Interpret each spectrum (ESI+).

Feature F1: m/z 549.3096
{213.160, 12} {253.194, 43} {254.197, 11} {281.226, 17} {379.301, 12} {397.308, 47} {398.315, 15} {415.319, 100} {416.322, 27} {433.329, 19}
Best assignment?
Ion formula C27H49O9S+; adduct and structure open. A better scan would help confirm this. Much of the strong signal is not assigned to this ion. RT = 4.5 min

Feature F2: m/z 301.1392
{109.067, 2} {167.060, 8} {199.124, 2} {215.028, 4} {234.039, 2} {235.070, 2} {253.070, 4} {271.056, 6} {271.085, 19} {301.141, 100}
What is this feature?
Ion formula probably C16H22NaO4+. A better scan would help confirm this. RT = 6.3 min

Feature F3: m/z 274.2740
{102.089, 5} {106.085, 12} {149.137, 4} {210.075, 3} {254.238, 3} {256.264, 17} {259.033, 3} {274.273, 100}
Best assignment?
Ion formula C16H36NO2+; adduct and structure open. A better scan would help confirm this. Confidence 0.94. RT = 4.8 min.
Chance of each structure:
  Palmitic acid, CCCCCCCCCCCCCCCC(=O)O as [M+NH4]+ 0.30
  Lauryldiethanolamine, CCCCCCCCCCCCN(CCO)CCO as [M+H]+ 0.07
  other 0.63
Annotated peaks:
  m/z 274.273 C16H36NO2+ precursor
  m/z 256.264 C16H34NO+ loss of H2O
  m/z 106.085 C4H12NO2+

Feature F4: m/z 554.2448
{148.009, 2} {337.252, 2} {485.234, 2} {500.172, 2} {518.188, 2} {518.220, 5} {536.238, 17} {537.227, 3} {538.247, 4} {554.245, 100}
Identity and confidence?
Ion formula probably C29H36N3O8+. A better scan would help confirm this. Confidence 0.75. RT = 4.4 min.
Annotated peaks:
  m/z 554.245 C29H36N3O8+ precursor
  m/z 537.227 C29H33N2O8+ loss of NH3
  m/z 536.238 C29H34N3O7+ loss of H2O
  m/z 337.252 C24H33O+

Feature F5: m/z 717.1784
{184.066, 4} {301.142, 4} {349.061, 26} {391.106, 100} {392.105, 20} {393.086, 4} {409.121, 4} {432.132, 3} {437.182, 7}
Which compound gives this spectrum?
Tentative formulas, best first: C29H37N2O17S+ (97% of fragment height). RT = 6.7 min

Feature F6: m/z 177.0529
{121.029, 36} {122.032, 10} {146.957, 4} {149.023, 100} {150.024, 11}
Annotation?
[M+H-H2O]+ of C10H10O4; best candidate, uncertain: Monoethyl phthalate, CCOC(=O)c1ccccc1C(=O)O. Class: Benzene and substituted derivatives. Confidence 0.60. RT = 4.9 min.
Chance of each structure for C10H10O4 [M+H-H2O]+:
  Monoethyl phthalate, CCOC(=O)c1ccccc1C(=O)O 0.60
  other 0.40
Annotated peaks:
  m/z 149.023 C8H5O3+ loss of C2H4
  m/z 121.029 C7H5O2+ loss of C3H4O

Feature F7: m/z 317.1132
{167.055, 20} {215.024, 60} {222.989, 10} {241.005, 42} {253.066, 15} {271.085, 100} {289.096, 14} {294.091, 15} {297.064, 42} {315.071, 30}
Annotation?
Ion formula probably C16H22KO4+. This ion alone may not settle the call. Much of the strong signal is not assigned to this ion. RT = 6.4 min

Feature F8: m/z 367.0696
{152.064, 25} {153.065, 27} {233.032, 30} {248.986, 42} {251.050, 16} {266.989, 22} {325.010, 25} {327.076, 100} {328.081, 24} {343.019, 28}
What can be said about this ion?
Reads as metal adduct ion. Confidence 0.56. RT = 6.1 min

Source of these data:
Source given for the study: animalia
Mass spectrometer: maXis
Preparation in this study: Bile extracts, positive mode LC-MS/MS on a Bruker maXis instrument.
Method: positive mode LC-MS/MS, maXis
Material: bile
Study: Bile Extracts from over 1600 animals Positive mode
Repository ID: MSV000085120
